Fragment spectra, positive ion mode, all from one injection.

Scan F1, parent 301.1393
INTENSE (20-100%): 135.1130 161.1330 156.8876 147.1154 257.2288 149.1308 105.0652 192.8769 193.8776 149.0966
Ion formula probably C18H21O4+. This spectrum alone may not be enough to confirm it. Much of the strong signal is not assigned to this ion. It comes off at 7.6 min.

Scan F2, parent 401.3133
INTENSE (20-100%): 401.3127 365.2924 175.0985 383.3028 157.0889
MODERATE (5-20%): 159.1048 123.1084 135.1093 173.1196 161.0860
Precursor loses H2O to 383.3028, 2 H2O to 365.2924. Candidate ion formulas, none certain: C25H41N2O2+ (score 0.63, explains 58%). Top candidate: [M+H]+ of C25H40N2O2. Assuming C25H41N2O2+: main product ions: 383.3028 C25H39N2O+, 365.2924 C25H37N2+. It comes off at 9.6 min.

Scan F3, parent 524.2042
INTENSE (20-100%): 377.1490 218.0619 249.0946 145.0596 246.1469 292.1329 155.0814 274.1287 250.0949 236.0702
Unassigned. It comes off at 3.3 min.

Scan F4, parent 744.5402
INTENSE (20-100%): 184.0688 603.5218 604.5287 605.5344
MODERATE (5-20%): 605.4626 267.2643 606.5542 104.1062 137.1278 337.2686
Precursor loses C2H8NO4P to 603.5218. Small ions: 104.1062 C5H14NO+. It comes off at 9.6 min.

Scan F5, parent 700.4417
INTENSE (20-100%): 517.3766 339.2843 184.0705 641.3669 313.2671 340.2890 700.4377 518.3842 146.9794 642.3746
Ion formula probably C35H68NNaO9P+. This scan alone may not settle the call. It comes off at 8.4 min.
Annotated peaks: m/z 642.3746 C31H58NNaO9P+ (C4H10 lost)

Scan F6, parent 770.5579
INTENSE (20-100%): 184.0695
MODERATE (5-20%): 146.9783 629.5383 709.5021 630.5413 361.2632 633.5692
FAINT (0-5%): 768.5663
Ion formula probably C43H81NO8P+. This scan alone may not settle the call. It comes off at 11.0 min.

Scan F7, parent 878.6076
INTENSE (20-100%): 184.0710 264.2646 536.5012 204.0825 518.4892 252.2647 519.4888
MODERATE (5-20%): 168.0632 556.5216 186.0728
Unassigned. It comes off at 8.9 min.

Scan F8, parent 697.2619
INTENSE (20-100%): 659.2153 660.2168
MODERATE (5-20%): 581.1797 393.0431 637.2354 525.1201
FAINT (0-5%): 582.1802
Unknown. It comes off at 9.7 min.

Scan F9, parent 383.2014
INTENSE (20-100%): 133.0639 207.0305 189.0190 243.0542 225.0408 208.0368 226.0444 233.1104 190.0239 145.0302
No annotation. It comes off at 3.4 min.

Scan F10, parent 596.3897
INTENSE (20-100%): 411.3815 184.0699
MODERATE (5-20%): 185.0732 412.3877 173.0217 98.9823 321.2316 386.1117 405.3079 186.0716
Tentatively the lipid LPS 23:0 (C29H58NO9P, [M+H]+). This scan alone may not settle the call. It comes off at 9.0 min.
Annotated peaks: m/z 411.3815 C26H51O3+ | m/z 405.3079 C22H46O4P+ | m/z 98.9823 H4O4P+

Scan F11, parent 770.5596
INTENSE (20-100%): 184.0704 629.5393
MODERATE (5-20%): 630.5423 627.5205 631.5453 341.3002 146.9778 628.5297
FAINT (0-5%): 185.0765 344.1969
Ion formula probably C43H81NO8P+. Class: Glycerophospholipids. This scan alone may not settle the call. It comes off at 8.6 min.
Annotated peaks: m/z 630.5423 C40H72NO4+ | m/z 628.5297 C40H70NO4+ | m/z 341.3002 C21H41O3+

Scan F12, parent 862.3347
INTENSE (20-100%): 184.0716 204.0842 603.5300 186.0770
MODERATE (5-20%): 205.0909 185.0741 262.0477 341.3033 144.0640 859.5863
No confident match or formula. It comes off at 9.0 min.

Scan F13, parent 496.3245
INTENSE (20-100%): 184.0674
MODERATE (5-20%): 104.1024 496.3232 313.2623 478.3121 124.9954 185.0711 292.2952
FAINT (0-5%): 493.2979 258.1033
Ion formula probably C27H46NO7+. This spectrum alone may not be enough to confirm it. Much of the strong signal is not assigned to this ion. It comes off at 6.3 min.

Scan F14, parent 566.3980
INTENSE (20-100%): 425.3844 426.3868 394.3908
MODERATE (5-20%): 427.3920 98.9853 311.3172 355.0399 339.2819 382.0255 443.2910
No confident match or formula. It comes off at 9.6 min.

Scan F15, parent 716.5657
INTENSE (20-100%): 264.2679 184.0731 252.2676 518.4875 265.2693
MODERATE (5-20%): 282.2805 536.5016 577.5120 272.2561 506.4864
Precursor loses C6H12O6 to 536.5016. Candidate ion formulas, none certain: C40H78NO9+ (score 0.43, explains 85%). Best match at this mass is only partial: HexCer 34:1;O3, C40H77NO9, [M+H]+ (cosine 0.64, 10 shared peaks). It comes off at 8.9 min.

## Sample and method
Organism: Homo sapiens
Mass spectrometer: maXis
Study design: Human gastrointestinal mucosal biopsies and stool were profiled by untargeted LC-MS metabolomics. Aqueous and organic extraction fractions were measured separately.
Sample: method: organic extract, maXis; material: gastrointestinal mucosal biopsy or stool
Title: Human dataset
Tags: Human, Gastrointestinal tract
